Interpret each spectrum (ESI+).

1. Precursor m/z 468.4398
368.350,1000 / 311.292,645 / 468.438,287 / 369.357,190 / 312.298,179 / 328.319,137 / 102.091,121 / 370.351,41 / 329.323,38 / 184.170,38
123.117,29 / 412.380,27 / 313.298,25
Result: Ion formula probably C29H58NO3+. The call may need more than this one scan. Observed at 7.3 min.

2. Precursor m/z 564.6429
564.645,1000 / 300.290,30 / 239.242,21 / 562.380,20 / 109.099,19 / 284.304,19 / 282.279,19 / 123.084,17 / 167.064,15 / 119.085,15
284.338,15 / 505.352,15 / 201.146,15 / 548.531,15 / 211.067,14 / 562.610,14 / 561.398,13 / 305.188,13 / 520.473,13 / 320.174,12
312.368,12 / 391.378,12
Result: Ion formula probably C39H82N+. Observed at 7.5 min.

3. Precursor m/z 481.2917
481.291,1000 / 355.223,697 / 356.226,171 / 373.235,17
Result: C28H42NaO5+; most likely C28H42O5 as [M+Na]+. No structure assigned. Likely class: Prenol lipids. (p = 0.84). Observed at 7.3 min.
Peak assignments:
  481.291 = C28H42NaO5+ (precursor)
  355.223 = C21H32NaO3+
Possible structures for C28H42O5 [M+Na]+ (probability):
  Chaxine B, CC(C)C(C)C=CC(C)C1CCC2C(=CC(=O)OC3(C)CCC(O)CC3=O)C(=O)CCC21C, p=0.30
  CC(C)C(C)C=CC(C)C1CCC2C(=CC(=O)OC3CCC(C)(O)C(=O)C3)C(=O)CCC21C, p=0.05
  other, p=0.65

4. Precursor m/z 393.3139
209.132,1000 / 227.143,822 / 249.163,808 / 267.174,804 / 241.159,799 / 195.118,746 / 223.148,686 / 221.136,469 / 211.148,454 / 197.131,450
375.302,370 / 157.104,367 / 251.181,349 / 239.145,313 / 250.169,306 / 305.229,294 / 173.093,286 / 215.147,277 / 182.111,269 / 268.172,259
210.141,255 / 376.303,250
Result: Ion formula probably C28H41O+. This ion alone may not settle the call. Observed at 7.6 min.

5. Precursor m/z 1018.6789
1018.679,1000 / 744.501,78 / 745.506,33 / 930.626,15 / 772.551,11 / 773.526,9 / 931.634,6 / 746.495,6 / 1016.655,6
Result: [M+H-H2O]+ of C53H93N7O13; probably Surfactin C, CC(C)CCCCCCCCCC1CC(O)=NC(CCC(=O)O)C(O)=NC(CC(C)C)C(O)=NC(CC(C)C)C(O)=NC(C(C)C)C(O)=NC(CC(=O)O)C(O)=NC(CC(C)C)C(O)=NC(CC(C)C)C(=O)O1 or a near isomer. A better scan would help confirm this. (p = 0.83). Observed at 7.5 min.
Peak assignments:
  1018.679 = C53H92N7O12+ (precursor)
  931.634 = C51H87N4O11+
  930.626 = C49H84N7O10+
  773.526 = C39H73N4O11+
  772.551 = C44H74N3O8+
Possible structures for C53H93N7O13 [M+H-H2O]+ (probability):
  Surfactin C, CC(C)CCCCCCCCCC1CC(O)=NC(CCC(=O)O)C(O)=NC(CC(C)C)C(O)=NC(CC(C)C)C(O)=NC(C(C)C)C(O)=NC(CC(=O)O)C(O)=NC(CC(C)C)C(O)=NC(CC(C)C)C(=O)O1, p=0.21
  other, p=0.79

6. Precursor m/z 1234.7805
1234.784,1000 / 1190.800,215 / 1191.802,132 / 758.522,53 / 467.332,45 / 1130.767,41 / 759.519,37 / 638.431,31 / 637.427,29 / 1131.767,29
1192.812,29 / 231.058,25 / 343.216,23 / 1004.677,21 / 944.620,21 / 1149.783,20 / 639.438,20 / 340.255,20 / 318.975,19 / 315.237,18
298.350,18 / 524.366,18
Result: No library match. No confident formula. Losses from the precursor: CO2 to 1190.800. Observed at 7.4 min.

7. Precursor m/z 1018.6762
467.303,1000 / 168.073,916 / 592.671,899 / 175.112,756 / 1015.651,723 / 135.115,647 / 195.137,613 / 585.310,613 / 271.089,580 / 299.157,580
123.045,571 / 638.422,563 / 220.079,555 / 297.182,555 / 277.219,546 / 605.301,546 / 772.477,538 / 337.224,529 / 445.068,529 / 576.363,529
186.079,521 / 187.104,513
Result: [M+H-H2O]+ of C53H93N7O13; probably Surfactin C, CC(C)CCCCCCCCCC1CC(O)=NC(CCC(=O)O)C(O)=NC(CC(C)C)C(O)=NC(CC(C)C)C(O)=NC(C(C)C)C(O)=NC(CC(=O)O)C(O)=NC(CC(C)C)C(O)=NC(CC(C)C)C(=O)O1 or a near isomer. A better scan would help confirm this. (p = 0.73). Observed at 7.6 min.
Peak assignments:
  772.477 = C42H66N3O10+
  605.301 = C26H45N4O12+
  299.157 = C9H23N4O7+
  271.089 = C6H15N4O8+
  195.137 = C10H17N3O+•
  175.112 = C12H15O+
  123.045 = C7H7O2+
Possible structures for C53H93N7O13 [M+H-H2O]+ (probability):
  Surfactin C, CC(C)CCCCCCCCCC1CC(O)=NC(CCC(=O)O)C(O)=NC(CC(C)C)C(O)=NC(CC(C)C)C(O)=NC(C(C)C)C(O)=NC(CC(=O)O)C(O)=NC(CC(C)C)C(O)=NC(CC(C)C)C(=O)O1, p=0.11
  other, p=0.89

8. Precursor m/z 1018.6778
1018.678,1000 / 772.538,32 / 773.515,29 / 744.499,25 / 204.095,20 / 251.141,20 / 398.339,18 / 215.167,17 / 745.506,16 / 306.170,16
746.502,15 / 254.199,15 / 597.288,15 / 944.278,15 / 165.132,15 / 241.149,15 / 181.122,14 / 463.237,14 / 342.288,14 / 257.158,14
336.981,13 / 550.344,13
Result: Composition C53H92N7O12+; not identified further. A better scan would help confirm this. (p = 0.90). Observed at 7.5 min.
Peak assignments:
  1018.678 = C53H92N7O12+ (precursor)
  745.506 = C36H69N6O10+
  744.499 = C38H70N3O11+
  597.288 = C26H41N6O10+
  398.339 = C22H44N3O3+
  342.288 = C17H36N5O2+
  306.170 = C17H24NO4+
  257.158 = C6H21N6O5+
  251.141 = C16H17N3+•
  215.167 = C15H21N+•
  204.095 = C16H12+•
  181.122 = C11H17O2+

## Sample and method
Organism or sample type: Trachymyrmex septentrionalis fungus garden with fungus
MS platform: maXis
Extract: dichloromethane-methanol 2:1
Material: fungus garden
Method: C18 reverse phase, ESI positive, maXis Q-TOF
Strain: JKS1884
Data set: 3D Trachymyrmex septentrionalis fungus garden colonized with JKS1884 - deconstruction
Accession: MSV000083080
